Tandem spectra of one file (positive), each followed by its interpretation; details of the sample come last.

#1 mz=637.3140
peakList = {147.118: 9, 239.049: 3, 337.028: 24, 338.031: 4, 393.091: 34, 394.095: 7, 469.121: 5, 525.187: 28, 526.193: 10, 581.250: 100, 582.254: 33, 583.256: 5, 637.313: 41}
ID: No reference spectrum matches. Ranked ion formulas (unconfirmed): C29H49O15+ (94% of fragment height). Losses from the precursor: C4H8 to 581.250. Eluted at 497 s.

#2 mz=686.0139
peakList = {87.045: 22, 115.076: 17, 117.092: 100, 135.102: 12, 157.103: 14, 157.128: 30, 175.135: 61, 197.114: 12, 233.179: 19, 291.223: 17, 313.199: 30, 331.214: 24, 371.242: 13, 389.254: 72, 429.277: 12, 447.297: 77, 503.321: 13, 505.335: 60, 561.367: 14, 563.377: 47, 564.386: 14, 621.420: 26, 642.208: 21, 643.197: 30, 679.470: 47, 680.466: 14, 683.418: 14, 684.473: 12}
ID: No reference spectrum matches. No confident formula. Small ions: 135.102 C6H15O3+, 87.045 C4H7O2+. Eluted at 542 s.

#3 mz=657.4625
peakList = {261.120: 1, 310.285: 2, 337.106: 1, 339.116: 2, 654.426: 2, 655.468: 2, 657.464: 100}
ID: Best ion formula, uncertain: C34H66NaO10+. This scan alone may not settle the call. Eluted at 511 s.

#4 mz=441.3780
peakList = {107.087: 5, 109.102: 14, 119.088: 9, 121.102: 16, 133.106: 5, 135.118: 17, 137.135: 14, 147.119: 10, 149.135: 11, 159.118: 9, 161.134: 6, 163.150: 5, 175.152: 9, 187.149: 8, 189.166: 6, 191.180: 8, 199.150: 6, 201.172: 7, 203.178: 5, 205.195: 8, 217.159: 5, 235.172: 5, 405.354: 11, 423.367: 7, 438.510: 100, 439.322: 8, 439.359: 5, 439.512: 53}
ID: The ion is C30H49O2+. This scan alone may not settle the call. Some main peaks are unassigned, so the spectrum may be mixed. Eluted at 503 s.

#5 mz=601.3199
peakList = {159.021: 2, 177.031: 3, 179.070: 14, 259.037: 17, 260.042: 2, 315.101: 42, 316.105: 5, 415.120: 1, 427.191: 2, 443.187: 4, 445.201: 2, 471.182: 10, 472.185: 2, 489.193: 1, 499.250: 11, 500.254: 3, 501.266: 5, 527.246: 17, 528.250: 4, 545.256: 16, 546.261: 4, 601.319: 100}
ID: C28H51NaO10P+; most likely C28H51O10P as [M+Na]+. No structure assigned. This scan alone may not settle the call. Eluted at 494 s.

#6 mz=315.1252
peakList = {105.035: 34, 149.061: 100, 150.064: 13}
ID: Assigned ions: 149.061 C9H9O2+, 105.035 C7H5O+. Likely Diethylene glycol dibenzoate, O=C(OCCOCCOC(=O)c1ccccc1)c1ccccc1 or a close isomer (C18H18O5, [M+H]+). Eluted at 521 s.
Chance of each structure for C18H18O5 [M+H]+: Diethylene glycol dibenzoate, O=C(OCCOCCOC(=O)c1ccccc1)c1ccccc1: 0.45; none of these: 0.55

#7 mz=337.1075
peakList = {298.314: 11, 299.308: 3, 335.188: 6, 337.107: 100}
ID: Best ion formula, uncertain: C18H18NaO5+. This scan alone may not settle the call. Eluted at 546 s.

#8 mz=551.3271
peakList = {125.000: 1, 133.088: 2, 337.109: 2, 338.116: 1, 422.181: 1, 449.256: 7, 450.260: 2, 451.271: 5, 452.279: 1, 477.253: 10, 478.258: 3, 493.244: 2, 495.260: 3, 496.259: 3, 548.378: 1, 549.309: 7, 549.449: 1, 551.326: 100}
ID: C33H44FN2O4+; most likely C33H43FN2O4 as [M+H]+. No structure assigned. This scan alone may not settle the call. Eluted at 506 s.
Chance of each structure for C33H43FN2O4 [M+H]+: Cc1nc2c(cc(C3CCC(C)(C)CC3)n2C)c(-c2cc(F)c3c(c2C)CCCO3)c1C(OC(C)(C)C)C(=O)O: 0.27; none of these: 0.73

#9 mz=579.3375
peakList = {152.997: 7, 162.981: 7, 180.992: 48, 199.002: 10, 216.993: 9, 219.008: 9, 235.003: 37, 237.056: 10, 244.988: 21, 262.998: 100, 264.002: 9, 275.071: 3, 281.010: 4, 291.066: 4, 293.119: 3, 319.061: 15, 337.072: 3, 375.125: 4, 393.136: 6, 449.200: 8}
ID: Best ion formula, uncertain: C28H52O10P+. This scan alone may not settle the call. Eluted at 494 s.

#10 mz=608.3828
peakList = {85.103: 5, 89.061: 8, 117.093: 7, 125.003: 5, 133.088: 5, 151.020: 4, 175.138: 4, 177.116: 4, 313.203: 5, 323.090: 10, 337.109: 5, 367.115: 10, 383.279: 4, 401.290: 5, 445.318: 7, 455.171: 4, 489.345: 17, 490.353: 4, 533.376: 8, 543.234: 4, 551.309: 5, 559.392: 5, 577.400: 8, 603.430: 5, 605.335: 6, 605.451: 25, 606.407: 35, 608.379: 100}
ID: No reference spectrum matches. No confident formula. Small ions: 117.093 C6H13O2+, 89.061 C4H9O2+, 85.103 C6H13+. Possible markers: 89.061 (polyethylene glycol unit). Eluted at 505 s.

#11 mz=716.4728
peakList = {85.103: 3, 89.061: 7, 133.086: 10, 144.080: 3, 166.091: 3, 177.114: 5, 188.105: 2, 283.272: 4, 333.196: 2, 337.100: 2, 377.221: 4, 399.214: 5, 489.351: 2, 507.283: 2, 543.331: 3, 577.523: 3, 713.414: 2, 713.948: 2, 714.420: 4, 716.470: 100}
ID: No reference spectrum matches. No confident formula. Small ions: 89.061 C4H9O2+, 85.103 C6H13+. Possible markers: 89.061 (polyethylene glycol unit). Eluted at 501 s.

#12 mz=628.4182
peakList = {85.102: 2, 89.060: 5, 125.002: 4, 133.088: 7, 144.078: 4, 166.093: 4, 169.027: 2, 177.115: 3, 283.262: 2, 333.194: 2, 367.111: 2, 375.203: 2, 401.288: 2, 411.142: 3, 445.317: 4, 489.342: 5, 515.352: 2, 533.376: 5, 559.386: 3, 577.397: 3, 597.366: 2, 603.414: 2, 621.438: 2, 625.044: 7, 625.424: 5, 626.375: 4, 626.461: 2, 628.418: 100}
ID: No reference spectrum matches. No confident formula. Small ions: 89.060 C4H9O2+, 85.102 C6H13+. Possible markers: 89.060 (polyethylene glycol unit). Eluted at 506 s.

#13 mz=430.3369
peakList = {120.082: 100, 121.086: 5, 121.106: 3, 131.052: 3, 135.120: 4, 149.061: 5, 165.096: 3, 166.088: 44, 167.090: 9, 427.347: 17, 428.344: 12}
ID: Best ion formula, uncertain: C27H44NO3+. This scan alone may not settle the call. Eluted at 509 s.

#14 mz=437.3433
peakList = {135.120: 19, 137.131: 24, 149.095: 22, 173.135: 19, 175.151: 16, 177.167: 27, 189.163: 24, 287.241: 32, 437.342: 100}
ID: Fragment formulas: 287.241 C20H31O+, 189.163 C14H21+. Best ion formula, uncertain: C30H45O2+. Eluted at 536 s.
Chance of each structure for C30H46O3 [M+H-H2O]+: Ananosic acid A, CC(=CCCC(C)C1=C2C(C)CC3C(=CCC4C(C)(C)C(O)CCC34C)C2(C)CC1)C(=O)O: 0.12; none of these: 0.88

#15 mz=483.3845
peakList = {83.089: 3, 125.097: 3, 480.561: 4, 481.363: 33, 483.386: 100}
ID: Best ion formula, uncertain: C30H52NaO3+. This scan alone may not settle the call. Eluted at 517 s.

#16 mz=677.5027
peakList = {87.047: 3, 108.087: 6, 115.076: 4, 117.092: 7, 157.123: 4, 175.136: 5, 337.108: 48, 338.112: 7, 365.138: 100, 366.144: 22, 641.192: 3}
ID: Best ion formula, uncertain: C37H70N2NaO7+. This scan alone may not settle the call. Eluted at 543 s.

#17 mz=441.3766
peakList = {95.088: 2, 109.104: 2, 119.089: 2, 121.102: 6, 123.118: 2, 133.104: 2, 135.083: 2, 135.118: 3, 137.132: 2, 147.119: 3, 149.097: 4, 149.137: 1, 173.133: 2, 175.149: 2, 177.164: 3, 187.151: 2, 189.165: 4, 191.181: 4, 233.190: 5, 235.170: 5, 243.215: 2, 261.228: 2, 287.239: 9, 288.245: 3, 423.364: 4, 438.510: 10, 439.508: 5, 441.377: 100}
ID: The ion is C30H49O2+. Class: Prenol lipids. This scan alone may not settle the call. Eluted at 537 s.

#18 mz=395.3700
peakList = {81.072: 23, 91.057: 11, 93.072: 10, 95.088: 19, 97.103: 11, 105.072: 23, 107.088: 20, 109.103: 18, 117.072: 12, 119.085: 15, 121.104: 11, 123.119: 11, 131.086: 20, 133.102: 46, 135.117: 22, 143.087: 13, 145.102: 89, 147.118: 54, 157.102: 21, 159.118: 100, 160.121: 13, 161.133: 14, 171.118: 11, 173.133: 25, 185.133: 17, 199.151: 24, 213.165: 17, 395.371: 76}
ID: Peaks explained: 159.118 C12H15+, 147.118 C11H15+, 145.102 C11H13+, 133.102 C10H13+. C29H47+; most likely C29H50O2 as [M+H-2H2O]+. No structure assigned. Class: Steroids and steroid derivatives. Eluted at 556 s.

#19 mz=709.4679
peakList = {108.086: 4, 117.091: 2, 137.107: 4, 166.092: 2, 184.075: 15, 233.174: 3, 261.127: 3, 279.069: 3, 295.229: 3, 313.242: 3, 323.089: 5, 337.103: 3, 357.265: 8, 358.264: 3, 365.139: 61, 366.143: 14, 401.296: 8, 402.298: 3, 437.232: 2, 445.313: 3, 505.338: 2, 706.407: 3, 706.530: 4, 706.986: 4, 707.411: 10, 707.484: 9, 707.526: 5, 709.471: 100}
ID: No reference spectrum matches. Ranked ion formulas (unconfirmed): C43H65O8+ (68% of fragment height). Eluted at 526 s.

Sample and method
Species: Homo sapiens
Mass spectrometer: maXis
Preparation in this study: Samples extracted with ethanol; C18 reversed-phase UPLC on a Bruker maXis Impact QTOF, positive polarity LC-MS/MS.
Material: feces
Clinical group: healthy late preterm infant
Method: C18 RP-UPLC maXis Impact positive mode
Tags: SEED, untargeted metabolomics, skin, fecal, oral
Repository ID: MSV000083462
